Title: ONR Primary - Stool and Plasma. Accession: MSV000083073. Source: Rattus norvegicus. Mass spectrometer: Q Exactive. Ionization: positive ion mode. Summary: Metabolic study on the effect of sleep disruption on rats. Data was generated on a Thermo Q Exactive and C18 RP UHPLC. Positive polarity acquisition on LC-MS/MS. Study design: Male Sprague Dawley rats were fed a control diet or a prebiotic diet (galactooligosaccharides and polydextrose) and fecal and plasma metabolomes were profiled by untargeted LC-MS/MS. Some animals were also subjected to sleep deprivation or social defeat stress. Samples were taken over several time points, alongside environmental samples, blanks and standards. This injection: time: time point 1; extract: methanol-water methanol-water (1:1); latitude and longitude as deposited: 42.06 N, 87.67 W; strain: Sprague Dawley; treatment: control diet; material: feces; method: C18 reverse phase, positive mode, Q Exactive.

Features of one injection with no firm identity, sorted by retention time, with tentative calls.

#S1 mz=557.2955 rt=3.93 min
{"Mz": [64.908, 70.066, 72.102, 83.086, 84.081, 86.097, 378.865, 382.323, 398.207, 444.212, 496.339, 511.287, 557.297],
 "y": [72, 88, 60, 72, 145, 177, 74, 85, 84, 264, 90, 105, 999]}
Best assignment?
Small ions: 86.097 C5H12N+, 84.081 C5H10N+, 83.086 C6H11+, 70.066 C4H8N+. Often a marker: 86.097 (leucine or isoleucine immonium), 84.081 (lysine or pipecolate immonium), 70.066 (proline immonium); isomers are possible. Formula candidates: C29H41N4O7+ 0.11. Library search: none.

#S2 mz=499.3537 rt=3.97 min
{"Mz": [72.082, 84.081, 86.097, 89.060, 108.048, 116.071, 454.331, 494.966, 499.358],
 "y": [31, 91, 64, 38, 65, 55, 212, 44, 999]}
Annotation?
Small ions: 116.071 C5H10NO2+, 89.060 C4H9O2+, 86.097 C5H12N+, 84.081 C5H10N+. Often a marker: 89.060 (polyethylene glycol unit), 86.097 (leucine or isoleucine immonium), 84.081 (lysine or pipecolate immonium); isomers are possible. Formula: undetermined. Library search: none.

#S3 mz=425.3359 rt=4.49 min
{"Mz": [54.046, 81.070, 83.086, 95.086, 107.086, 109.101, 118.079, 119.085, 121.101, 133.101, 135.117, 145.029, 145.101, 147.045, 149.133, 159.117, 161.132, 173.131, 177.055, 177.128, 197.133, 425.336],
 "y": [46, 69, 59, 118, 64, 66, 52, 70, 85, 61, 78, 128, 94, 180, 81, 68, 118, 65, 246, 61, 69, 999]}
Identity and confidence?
Small ions: 161.132 C12H17+, 159.117 C12H15+, 149.133 C11H17+, 145.101 C11H13+, 135.117 C10H15+, 119.085 C9H11+, 95.086 C7H11+, 81.070 C6H9+. Formula: undetermined. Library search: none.
